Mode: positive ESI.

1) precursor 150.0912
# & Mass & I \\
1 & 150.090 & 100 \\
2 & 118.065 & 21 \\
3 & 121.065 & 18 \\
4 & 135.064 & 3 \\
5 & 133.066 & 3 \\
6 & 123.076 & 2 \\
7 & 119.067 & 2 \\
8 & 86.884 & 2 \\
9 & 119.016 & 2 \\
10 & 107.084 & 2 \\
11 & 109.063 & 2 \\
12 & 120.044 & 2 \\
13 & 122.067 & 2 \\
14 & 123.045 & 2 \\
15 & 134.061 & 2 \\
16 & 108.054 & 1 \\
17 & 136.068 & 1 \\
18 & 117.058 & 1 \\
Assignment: Ion C9H12NO+, likely [M+H]+ of C9H11NO; structure open. A better scan would help confirm this. Eluted at 3.2 min.
Fragment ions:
- 118.065 C8H8N+
- 120.044 C7H6NO+
- 121.065 C8H9O+
- 134.061 C8H8NO+
- 150.090 C9H12NO+ (precursor)
Possible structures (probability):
- 10% 2,6-dimethyl-4-methyliminocyclohexa-2,5-dien-1-one, CN=C1C=C(C)C(=O)C(C)=C1 as [M+H]+
- 7% 1,2,3,4-tetrahydroisoquinolin-7-ol, Oc1ccc2c(c1)CNCC2 as [M+H]+
- 6% 2-amino-1-(4-methoxyphenyl)ethan-1-ol, COc1ccc(C(O)CN)cc1 as [M+H-H2O]+
- 77% something else

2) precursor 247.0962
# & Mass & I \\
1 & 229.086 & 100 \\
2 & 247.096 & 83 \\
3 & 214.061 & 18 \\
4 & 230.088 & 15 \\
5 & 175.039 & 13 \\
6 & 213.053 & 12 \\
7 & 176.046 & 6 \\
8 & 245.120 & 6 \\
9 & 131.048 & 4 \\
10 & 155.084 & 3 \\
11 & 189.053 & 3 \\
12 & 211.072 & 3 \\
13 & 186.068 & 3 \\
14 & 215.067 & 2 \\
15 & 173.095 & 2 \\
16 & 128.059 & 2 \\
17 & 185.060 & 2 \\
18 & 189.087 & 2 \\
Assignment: Ion formula C14H15O4+; adduct and structure open. A better scan would help confirm this. Eluted at 3.1 min.
Fragment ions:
- 175.039 C10H7O3+
- 229.086 C14H13O3+
- 247.096 C14H15O4+ (precursor)
Possible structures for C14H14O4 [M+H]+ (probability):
- 7% Aegelinol, CC1(C)Oc2cc3oc(=O)ccc3cc2CC1O
- 7% columbianetin, CC(C)(O)C1Cc2c(ccc3ccc(=O)oc23)O1
- 5% Marmesin, CC(C)(O)C1Cc2cc3ccc(=O)oc3cc2O1
- 5% CC1(C)Oc2ccc3ccc(=O)oc3c2CC1O
- 76% something else

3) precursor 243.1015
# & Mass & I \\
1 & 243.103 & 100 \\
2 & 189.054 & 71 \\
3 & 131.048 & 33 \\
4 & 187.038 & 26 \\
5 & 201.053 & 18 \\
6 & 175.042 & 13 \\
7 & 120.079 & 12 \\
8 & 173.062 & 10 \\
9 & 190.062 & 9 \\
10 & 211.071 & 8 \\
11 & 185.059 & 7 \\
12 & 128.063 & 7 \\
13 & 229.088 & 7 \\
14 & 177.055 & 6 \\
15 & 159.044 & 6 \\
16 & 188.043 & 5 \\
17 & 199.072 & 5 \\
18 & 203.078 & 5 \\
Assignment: Neutral losses: C3H6 to 201.053, C4H8 to 187.038. Formula: undetermined. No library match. Eluted at 3.2 min.

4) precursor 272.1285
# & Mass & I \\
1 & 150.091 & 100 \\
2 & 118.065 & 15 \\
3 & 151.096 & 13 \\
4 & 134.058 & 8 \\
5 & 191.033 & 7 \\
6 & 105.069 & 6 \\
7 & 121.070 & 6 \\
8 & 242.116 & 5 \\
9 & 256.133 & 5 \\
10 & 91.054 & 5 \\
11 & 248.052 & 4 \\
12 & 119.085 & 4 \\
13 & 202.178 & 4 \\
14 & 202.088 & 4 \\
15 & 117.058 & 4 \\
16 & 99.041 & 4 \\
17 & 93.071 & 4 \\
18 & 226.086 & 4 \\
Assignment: Ion C16H18NO3+, likely [M+H]+ of C16H17NO3; structure open. Eluted at 3.2 min.
Fragment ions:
- 91.054 C7H7+
- 105.069 C8H9+
- 118.065 C8H8N+
- 119.085 C9H11+
- 150.091 C9H12NO+

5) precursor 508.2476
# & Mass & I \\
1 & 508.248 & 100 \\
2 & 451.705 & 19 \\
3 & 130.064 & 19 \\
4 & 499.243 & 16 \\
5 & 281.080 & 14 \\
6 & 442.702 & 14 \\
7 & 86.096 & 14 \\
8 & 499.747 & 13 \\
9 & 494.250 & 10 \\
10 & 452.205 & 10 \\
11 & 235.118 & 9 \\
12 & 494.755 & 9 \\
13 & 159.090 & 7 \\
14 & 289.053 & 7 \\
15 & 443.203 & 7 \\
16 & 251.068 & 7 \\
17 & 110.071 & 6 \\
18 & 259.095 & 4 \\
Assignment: Fragments with one fitting formula: 130.064 C9H8N+, 110.071 C5H8N3+, 86.096 C5H12N+. Often a marker: 130.064 (indole methylene), 110.071 (histidine immonium), 86.096 (leucine or isoleucine immonium); isomers are possible. Formula: undetermined. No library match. Eluted at 3.3 min.

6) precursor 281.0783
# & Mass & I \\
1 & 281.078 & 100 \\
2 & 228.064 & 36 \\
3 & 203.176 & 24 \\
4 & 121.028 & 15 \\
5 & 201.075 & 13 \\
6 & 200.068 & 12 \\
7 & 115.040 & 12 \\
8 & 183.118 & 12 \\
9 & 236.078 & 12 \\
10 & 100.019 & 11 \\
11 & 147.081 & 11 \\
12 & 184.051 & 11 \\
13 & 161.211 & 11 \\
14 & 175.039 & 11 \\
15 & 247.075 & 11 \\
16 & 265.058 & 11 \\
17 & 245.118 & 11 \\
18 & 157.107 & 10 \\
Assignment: Tentative composition C15H14NaO4+. A better scan would help confirm this. Eluted at 3.2 min.

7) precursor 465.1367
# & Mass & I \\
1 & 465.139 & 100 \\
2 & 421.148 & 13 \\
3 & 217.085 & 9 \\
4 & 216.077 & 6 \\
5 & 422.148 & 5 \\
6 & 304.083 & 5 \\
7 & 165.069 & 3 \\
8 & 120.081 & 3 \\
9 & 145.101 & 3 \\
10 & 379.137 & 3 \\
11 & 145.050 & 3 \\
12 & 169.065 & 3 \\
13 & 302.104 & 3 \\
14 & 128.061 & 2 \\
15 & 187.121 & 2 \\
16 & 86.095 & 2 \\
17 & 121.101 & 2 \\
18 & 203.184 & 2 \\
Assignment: Neutral losses: CO2 to 421.148, C3H2O3 to 379.137. Fragments with one fitting formula: 145.101 C11H13+, 121.101 C9H13+, 120.081 C8H10N+. Often a marker: 120.081 (phenylalanine immonium); isomers are possible. Formula: undetermined. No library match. Eluted at 3.2 min.

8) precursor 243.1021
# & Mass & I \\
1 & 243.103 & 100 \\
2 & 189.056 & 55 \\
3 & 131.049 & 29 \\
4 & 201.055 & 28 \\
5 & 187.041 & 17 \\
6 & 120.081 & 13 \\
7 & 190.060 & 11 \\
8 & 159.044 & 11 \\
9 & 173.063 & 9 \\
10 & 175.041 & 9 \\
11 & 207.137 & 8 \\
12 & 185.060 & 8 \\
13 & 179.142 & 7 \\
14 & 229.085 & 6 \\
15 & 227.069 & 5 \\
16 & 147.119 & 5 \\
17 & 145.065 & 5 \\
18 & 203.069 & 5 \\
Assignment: Neutral losses: C3H6 to 201.055. Fragments with one fitting formula: 120.081 C8H10N+. Often a marker: 120.081 (phenylalanine immonium); isomers are possible. Formula: undetermined. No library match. Eluted at 3.1 min.

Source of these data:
Species: Citrus sinensis
Mass spectrometer: maXis 4G
Preparation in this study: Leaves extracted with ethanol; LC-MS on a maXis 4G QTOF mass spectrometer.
Material: leaf
Method: maXis 4G LC-MS
Extract: ethanol
Data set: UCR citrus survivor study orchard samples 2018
